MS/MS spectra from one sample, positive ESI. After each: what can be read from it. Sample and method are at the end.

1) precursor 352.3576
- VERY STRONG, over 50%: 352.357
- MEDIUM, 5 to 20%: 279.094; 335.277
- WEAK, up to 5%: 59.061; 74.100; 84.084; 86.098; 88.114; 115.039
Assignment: By mass alone: 86.098 C5H12N+, 59.061 C2H7N2+. Formula: undetermined. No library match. tR 289 s.

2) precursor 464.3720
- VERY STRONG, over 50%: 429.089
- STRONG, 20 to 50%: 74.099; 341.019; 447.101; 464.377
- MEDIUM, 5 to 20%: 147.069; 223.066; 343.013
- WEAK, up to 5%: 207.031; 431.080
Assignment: Reads as siloxane background ion. tR 214 s.

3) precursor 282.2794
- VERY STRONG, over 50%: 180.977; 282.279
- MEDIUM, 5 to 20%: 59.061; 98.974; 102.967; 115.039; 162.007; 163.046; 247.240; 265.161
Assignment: Tentative composition C18H36NO+. This scan alone may not settle the call. tR 157 s.

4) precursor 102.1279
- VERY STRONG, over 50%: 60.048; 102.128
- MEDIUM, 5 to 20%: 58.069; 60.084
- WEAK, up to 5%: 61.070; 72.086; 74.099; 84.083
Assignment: Tentative composition C6H16N+. tR 207 s.

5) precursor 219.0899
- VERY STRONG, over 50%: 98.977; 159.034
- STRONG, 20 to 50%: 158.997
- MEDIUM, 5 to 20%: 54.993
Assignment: Reads as metal adduct ion. tR 205 s.

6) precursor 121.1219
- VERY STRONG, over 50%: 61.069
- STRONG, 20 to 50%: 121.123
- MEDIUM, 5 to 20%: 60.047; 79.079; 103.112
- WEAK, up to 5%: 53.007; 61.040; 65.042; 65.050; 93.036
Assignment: Tentative composition C6H17O2+. Some main peaks are unassigned, so the spectrum may be mixed. tR 198 s.

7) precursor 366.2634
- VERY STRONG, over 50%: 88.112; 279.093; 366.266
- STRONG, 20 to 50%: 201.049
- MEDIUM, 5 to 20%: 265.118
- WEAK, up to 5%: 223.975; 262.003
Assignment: Tentative composition C21H36NO4+. This scan alone may not settle the call. tR 71 s.

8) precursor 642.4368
- VERY STRONG, over 50%: 625.410 [C38H57O7+ loss of NH3]
- STRONG, 20 to 50%: 642.435 [C38H60NO7+ (precursor)]
- MEDIUM, 5 to 20%: 105.071 [C8H9+]; 385.295 [C22H41O5+]; 505.352 [C30H49O6+]
- WEAK, up to 5%: 129.056; 239.234; 519.334; 607.400
Assignment: Tentative composition C38H60NO7+. tR 294 s.
Structure candidates for C38H56O7 [M+NH4]+, most likely first: CCCCCCCCCCCCCCCC(=O)OCC(O)C1OC(c2ccc(C)cc2)OC2COC(c3ccc(C)cc3)OC21 (in silico), p=10%; not listed, p=90%

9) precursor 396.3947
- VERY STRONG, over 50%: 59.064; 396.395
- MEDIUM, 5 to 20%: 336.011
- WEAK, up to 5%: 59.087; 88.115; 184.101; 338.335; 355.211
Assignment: Tentative composition C24H50N3O+. Another ion of the same compound would help confirm this. tR 265 s.

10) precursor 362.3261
- VERY STRONG, over 50%: 327.290 [C20H39O3+ loss of H2O + NH3]; 345.300 [C20H41O4+ loss of NH3]
- STRONG, 20 to 50%: 253.253 [C17H33O+]
- MEDIUM, 5 to 20%: 271.263 [C17H35O2+ loss of C3H9NO2]; 362.327 [C20H44NO4+ (precursor)]
- WEAK, up to 5%: 57.073; 71.088; 95.088; 109.102; 235.241
Assignment: Probably MG 17:0, C20H40O4, as [M+NH4]+. tR 185 s.

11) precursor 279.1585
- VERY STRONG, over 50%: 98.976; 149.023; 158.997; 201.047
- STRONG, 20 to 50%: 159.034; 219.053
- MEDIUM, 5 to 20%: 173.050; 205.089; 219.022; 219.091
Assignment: Tentative composition C16H23O4+. Possibly formed in the source. Some main peaks are unassigned, so the spectrum may be mixed. tR 132 s.

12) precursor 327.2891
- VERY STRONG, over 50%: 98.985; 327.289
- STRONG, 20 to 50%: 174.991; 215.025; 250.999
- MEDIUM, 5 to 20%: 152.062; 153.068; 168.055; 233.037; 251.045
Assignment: Tentative composition C20H39O3+. Another ion of the same compound would help confirm this. tR 184 s.

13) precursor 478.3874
- VERY STRONG, over 50%: 88.113 [C5H14N+]; 478.391 [C29H52NO4+ (precursor)]
- WEAK, up to 5%: 84.085; 88.077 [C4H10NO+]; 443.344
Assignment: Composition C29H52NO4+; not identified further. This scan alone may not settle the call. tR 200 s.

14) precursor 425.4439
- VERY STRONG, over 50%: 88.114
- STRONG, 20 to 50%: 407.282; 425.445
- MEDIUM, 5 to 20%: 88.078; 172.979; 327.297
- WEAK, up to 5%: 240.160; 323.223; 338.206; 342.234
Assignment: Tentative composition C27H57N2O+. This scan alone may not settle the call. Some main peaks are unassigned, so the spectrum may be mixed. tR 266 s.

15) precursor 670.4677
- VERY STRONG, over 50%: 653.441 [C40H61O7+ loss of NH3]; 670.470 [C40H64NO7+ (precursor)]
- STRONG, 20 to 50%: 119.085 [C9H11+]
- MEDIUM, 5 to 20%: 413.325 [C24H45O5+]; 519.367 [C31H51O6+]; 533.382 [C32H53O6+]
- WEAK, up to 5%: 267.269; 385.296; 515.370 [C32H51O5+]; 635.432
Assignment: Ion C40H64NO7+, likely [M+NH4]+ of C40H60O7; structure open. tR 321 s.
Structure candidates for C40H60O7 [M+NH4]+, most likely first: CCCCCCCCCCCCCCCCCC(=O)OCC(O)C1OC(c2ccc(C)cc2)OC2COC(c3ccc(C)cc3)OC21, p=30%; CCCCCCCCCCCCCCCCCC(=O)OCC(O)C1OC(c2ccc(C)c(C)c2)OC2COC(c3ccccc3)OC21 (in silico), p=3%; CCCCCCCCCCCCCCCC(=O)OCC(O)C1OC(c2ccc(CC)cc2)OC2COC(c3ccc(CC)cc3)OC21 (in silico), p=3%; not listed, p=64%

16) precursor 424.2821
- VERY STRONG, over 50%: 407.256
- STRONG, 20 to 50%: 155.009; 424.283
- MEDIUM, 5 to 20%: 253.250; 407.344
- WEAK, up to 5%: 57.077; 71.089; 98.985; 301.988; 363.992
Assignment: Mass differences fit NH3 to 407.256. Ranked ion formulas (unconfirmed): C22H38N3O5+ (score 0.34, explains 60%). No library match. tR 103 s.

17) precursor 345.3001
- VERY STRONG, over 50%: 327.290 [C20H39O3+ loss of H2O]
- STRONG, 20 to 50%: 328.081; 345.299 [C20H41O4+ (precursor)]
- MEDIUM, 5 to 20%: 57.072; 71.087 [C5H11+]; 98.986; 109.101 [C8H13+]; 137.128; 253.254 [C17H33O+ loss of C3H8O3]; 271.267
Assignment: A weak lead: MG 17:0, C20H40O4, [M+H]+. This scan alone may not settle the call. tR 187 s.

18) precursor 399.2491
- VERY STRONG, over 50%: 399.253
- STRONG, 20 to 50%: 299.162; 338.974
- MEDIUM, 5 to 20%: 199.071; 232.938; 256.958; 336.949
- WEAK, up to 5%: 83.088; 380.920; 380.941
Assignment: Tentative composition C18H40O7P+. tR 126 s.

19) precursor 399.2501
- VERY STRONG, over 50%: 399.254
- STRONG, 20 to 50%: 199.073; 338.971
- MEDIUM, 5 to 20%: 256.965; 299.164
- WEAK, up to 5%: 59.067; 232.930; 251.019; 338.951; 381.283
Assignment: [M+H]+ of C18H39O7P; probably Tri(butoxyethyl)phosphate, CCCCOCCOP(=O)(OCCOCCCC)OCCOCCCC or a near isomer. tR 78 s.

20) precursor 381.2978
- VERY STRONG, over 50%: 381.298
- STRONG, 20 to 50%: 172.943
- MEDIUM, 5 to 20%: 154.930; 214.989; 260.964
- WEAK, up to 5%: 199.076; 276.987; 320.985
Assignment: Tentative composition C21H42NaO4+. Another ion of the same compound would help confirm this. tR 222 s.

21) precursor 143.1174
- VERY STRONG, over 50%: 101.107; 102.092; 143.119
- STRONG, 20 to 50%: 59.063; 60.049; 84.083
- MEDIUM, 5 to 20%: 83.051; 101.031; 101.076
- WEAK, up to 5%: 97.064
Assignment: Composition C7H15N2O+; not identified further. tR 204 s.

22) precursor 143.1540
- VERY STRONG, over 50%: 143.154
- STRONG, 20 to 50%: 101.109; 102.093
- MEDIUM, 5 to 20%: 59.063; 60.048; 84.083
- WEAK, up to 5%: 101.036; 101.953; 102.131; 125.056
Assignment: Tentative composition C8H19N2+. Another ion of the same compound would help confirm this. tR 134 s.

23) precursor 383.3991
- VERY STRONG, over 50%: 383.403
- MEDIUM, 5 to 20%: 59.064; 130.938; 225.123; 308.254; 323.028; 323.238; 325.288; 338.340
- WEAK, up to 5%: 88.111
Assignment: Tentative composition C24H51N2O+. This scan alone may not settle the call. tR 265 s.

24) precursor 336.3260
- VERY STRONG, over 50%: 336.328 [C22H42NO+ (precursor)]
- STRONG, 20 to 50%: 319.301 [C22H39O+ loss of NH3]
- MEDIUM, 5 to 20%: 95.086 [C7H11+]; 151.094
Assignment: Tentative composition C22H42NO+. tR 227 s.

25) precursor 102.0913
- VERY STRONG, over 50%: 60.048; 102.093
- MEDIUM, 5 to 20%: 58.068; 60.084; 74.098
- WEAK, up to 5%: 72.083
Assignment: Tentative composition C5H12NO+. tR 125 s.

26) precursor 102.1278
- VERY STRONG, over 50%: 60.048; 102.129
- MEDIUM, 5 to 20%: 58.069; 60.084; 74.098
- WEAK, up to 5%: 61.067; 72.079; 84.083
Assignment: Tentative composition C6H16N+. tR 79 s.

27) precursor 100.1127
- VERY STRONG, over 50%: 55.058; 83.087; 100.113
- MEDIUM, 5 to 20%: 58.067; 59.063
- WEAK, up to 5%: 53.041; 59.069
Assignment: Composition C6H14N+; not identified further. tR 128 s.

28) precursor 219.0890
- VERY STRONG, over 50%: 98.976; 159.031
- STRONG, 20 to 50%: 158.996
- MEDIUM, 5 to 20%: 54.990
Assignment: Reads as metal adduct ion. tR 74 s.

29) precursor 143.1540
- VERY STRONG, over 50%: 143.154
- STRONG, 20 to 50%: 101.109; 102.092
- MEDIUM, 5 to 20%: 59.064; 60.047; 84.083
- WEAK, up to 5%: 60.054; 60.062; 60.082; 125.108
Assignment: Tentative composition C8H19N2+. Another ion of the same compound would help confirm this. tR 101 s.

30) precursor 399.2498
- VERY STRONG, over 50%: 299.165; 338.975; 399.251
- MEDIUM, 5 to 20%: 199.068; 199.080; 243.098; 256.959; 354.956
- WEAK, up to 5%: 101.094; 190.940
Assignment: Tentative composition C18H40O7P+. tR 206 s.

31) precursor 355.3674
- VERY STRONG, over 50%: 338.342 [C22H44NO+ loss of NH3]
- MEDIUM, 5 to 20%: 303.307; 321.316
- WEAK, up to 5%: 69.071; 83.090; 95.088; 121.103; 137.130; 149.133; 163.146
Assignment: A weak lead: FA 22:1 amide, C22H43NO, [M+NH4]+. Another ion of the same compound would help confirm this. tR 264 s.

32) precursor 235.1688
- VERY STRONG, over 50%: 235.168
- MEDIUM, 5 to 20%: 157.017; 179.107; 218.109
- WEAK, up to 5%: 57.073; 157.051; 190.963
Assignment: Composition C15H23O2+; not identified further. This scan alone may not settle the call. tR 129 s.

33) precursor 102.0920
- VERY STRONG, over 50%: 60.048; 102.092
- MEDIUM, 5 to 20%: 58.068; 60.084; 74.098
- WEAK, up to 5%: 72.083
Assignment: Tentative composition C5H12NO+. tR 170 s.

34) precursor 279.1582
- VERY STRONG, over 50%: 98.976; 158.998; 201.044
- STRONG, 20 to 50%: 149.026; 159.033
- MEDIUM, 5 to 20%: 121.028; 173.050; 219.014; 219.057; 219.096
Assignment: Reads as calcium adduct ion (CaC10H27N2O4+). tR 202 s.

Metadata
Run type: standard
Material: lipid standards
Method: positive ion mode
Project: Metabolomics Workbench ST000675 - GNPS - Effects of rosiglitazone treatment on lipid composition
